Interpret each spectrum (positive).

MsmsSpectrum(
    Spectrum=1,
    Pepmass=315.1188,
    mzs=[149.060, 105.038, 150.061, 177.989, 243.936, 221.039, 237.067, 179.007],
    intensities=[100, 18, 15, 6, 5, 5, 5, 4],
    annotation=["C9H9O2+ (piece *CCOC(=O)c1ccccc1)", "", "", "", "", "", "", ""]
)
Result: Likely Diethylene glycol dibenzoate, O=C(OCCOCCOC(=O)c1ccccc1)c1ccccc1 (C18H18O5, [M+H]+). This scan alone may not settle the call. Observed at 47 s.
Ranked candidates for C18H18O5 [M+H]+: Diethylene glycol dibenzoate, O=C(OCCOCCOC(=O)c1ccccc1)c1ccccc1 85% | other 15%

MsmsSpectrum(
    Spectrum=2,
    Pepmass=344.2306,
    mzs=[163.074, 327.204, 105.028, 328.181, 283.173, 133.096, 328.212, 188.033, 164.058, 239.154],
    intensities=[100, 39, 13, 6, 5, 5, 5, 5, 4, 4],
    annotation=["C10H11O2+", "C14H31O8+ loss of NH3", "", "", "C12H27O7+ (piece *OCCOCCOCCOCCOCCOCCO)", "", "", "", "", ""]
)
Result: Likely heptaethylene glycol, OCCOCCOCCOCCOCCOCCOCCO (C14H30O8, [M+NH4]+). This scan alone may not settle the call. Observed at 138 s.
Ranked candidates for C14H30O8 [M+NH4]+: heptaethylene glycol, OCCOCCOCCOCCOCCOCCOCCO 74% | other 26%

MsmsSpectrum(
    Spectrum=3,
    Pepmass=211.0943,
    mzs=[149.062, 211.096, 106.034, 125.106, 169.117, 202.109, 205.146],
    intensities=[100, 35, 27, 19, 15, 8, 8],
    annotation=["C9H9O2+ (piece *CCOC(=O)c1ccccc1)", "precursor", "", "", "", "", ""]
)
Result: Likely 2-(2-Hydroxyethoxy)ethyl benzoate, O=C(OCCOCCO)c1ccccc1 (C11H14O4, [M+H]+). Likely class: Benzene and substituted derivatives. This scan alone may not settle the call. Observed at 127 s.
Ranked candidates for C11H14O4 [M+H]+: 2-(2-Hydroxyethoxy)ethyl benzoate, O=C(OCCOCCO)c1ccccc1 70% | other 30%

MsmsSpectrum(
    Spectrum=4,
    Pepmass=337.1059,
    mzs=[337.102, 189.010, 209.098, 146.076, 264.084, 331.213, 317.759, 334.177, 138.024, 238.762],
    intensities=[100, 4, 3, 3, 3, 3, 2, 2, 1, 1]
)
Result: Best ion formula, uncertain: C18H18NaO5+. This ion alone may not settle the call. Observed at 138 s.

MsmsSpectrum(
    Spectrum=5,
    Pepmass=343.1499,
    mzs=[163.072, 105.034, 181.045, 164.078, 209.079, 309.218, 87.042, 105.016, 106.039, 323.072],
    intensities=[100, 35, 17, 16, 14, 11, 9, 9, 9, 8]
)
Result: Composition C20H23O5+; not identified further. This scan alone may not settle the call. Much of the strong signal is not assigned to this ion. Observed at 143 s.

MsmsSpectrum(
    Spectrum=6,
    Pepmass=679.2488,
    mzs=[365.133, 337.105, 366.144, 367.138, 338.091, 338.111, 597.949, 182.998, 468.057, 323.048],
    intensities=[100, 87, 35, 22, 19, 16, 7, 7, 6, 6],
    annotation=["", "", "", "", "", "", "", "C5H3N4O2S+", "", ""]
)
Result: Best ion formula, uncertain: C35H35N8O5S+. This scan alone may not settle the call. Observed at 139 s.
Ranked candidates for C35H34N8O5S [M+H]+: [C-]#[N+]C(=Cc1cc2c(s1)-c1ccc(N(C)CCOC(=O)NCc3ccc(COc4nc(N)nc5nc[nH]c45)cc3)cc1C2(C)C)C(=O)OC 21% | COC(=O)C(C#N)=Cc1cc2c(s1)-c1ccc(N(C)CCOC(=O)NCc3ccc(COc4nc(N)nc5nc[nH]c45)cc3)cc1C2(C)C 6% | other 73%

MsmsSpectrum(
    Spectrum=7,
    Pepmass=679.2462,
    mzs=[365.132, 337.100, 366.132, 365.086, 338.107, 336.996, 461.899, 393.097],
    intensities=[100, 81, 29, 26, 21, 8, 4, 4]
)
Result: Best ion formula, uncertain: C35H35N8O5S+. This scan alone may not settle the call. Observed at 107 s.
Ranked candidates for C35H34N8O5S [M+H]+: [C-]#[N+]C(=Cc1cc2c(s1)-c1ccc(N(C)CCOC(=O)NCc3ccc(COc4nc(N)nc5nc[nH]c45)cc3)cc1C2(C)C)C(=O)OC 19% | COC(=O)C(C#N)=Cc1cc2c(s1)-c1ccc(N(C)CCOC(=O)NCc3ccc(COc4nc(N)nc5nc[nH]c45)cc3)cc1C2(C)C 6% | other 75%

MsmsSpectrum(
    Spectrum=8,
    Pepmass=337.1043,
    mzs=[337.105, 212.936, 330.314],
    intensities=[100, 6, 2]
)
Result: Best ion formula, uncertain: C20H17O5+. This scan alone may not settle the call. Observed at 110 s.

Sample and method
Sample origin: Homo sapiens
Mass spectrometer: maXis
Preparation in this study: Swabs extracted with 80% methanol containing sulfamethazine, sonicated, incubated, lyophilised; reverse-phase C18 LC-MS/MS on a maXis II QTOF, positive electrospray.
This injection: clinical group: deceased; material: skin swab; method: reverse phase C18, positive ESI, maXis II; extract: 80% methanol; treatment: decomposition of donor body outdoors
Dataset: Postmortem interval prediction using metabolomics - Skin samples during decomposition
